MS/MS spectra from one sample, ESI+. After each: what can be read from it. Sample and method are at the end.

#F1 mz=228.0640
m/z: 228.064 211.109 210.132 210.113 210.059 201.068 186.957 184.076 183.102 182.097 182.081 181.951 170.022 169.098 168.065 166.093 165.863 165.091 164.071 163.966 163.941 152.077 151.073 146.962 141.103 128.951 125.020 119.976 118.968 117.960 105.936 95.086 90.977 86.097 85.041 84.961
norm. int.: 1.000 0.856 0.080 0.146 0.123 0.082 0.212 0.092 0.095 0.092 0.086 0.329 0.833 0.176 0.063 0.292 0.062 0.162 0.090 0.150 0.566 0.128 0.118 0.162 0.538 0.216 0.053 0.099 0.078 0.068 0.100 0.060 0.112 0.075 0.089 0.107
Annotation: Best ion formula, uncertain: C11H11NNaO3+. Another ion of the same compound would help confirm this. Much of the strong signal is not assigned to this ion. RT = 2.5 min

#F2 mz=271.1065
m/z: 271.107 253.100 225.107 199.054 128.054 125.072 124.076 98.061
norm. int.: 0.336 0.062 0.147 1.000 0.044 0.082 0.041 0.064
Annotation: Best ion formula, uncertain: C13H16N2NaO3+. This scan alone may not settle the call. Much of the strong signal is not assigned to this ion. RT = 2.4 min

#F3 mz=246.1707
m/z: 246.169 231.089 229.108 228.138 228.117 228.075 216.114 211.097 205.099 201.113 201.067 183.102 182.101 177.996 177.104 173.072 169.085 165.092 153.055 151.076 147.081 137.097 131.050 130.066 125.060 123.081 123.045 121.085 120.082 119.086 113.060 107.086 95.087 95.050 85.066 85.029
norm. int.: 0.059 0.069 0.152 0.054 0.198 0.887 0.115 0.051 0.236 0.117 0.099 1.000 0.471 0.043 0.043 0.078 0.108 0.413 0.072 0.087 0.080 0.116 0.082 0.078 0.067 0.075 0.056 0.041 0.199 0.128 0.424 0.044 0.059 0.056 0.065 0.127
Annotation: Main product ions: 183.102 C10H15O3+, 165.092 C10H13O2+, 119.086 C9H11+, 113.060 C6H9O2+. Best ion formula, uncertain: C12H24NO4+. RT = 2.4 min

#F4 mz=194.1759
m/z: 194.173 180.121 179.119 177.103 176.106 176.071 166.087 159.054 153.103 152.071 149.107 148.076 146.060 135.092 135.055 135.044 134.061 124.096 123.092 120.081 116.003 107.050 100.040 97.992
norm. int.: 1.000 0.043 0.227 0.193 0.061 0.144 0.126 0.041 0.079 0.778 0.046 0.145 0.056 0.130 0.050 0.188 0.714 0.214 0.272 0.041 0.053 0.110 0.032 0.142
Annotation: No confident match or formula. RT = 2.4 min

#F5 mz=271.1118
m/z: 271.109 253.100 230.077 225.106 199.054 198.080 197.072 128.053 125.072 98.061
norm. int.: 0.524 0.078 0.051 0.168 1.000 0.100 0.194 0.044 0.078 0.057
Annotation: Tentative formulas, best first: C12H19N2O3S+ (61% of fragment height). The first would be C12H18N2O3S as [M+H]+. Assuming C12H19N2O3S+: assigned ions: 225.106 C11H17N2OS+, 199.054 C8H11N2O2S+, 128.053 C6H10NS+, 125.072 C6H9N2O+, 98.061 C5H8NO+. Mass differences fit CH2O2 to 225.106. RT = 2.5 min

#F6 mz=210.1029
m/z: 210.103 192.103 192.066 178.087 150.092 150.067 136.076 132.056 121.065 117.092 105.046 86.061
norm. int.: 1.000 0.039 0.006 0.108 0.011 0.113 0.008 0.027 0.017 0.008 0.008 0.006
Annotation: Mass differences fit C6H6 to 132.056. Small ions: 132.056 C7H6N3+, 117.092 C6H13O2+, 105.046 C6H5N2+. RT = 2.5 min

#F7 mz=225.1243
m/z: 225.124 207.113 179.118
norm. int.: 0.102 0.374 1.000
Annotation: Peaks explained: 207.113 C11H15N2O2+, 179.118 C10H15N2O+. Likely formula C11H16N2O3 ([M+H]+, ion C11H17N2O3+). RT = 2.4 min.
Possible structures for C11H16N2O3 [M+H]+ (probability): O=C1C2CCCN2C(=O)C2(O)CCCCN12 (in silico) 6%; O=C1C2CCCCN2C(=O)C2(O)CCCN12 (in silico) 6%; something else 88%

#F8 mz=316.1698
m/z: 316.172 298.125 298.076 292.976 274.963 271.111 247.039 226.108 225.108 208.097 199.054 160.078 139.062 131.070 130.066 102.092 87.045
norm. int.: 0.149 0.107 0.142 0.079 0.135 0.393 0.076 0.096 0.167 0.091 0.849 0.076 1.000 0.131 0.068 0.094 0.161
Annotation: Small ions: 130.066 C9H8N+, 102.092 C5H12NO+, 87.045 C4H7O2+. RT = 2.5 min

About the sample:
Listed for the study as a whole: Epicoccum, Bacillus
MS platform: Q Exactive
Preparation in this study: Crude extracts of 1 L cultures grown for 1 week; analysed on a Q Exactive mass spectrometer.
Sample: setting: light; time: 1 week; material: crude extract of culture
Study: Florida Citrus Strains crude extracts - 02212020
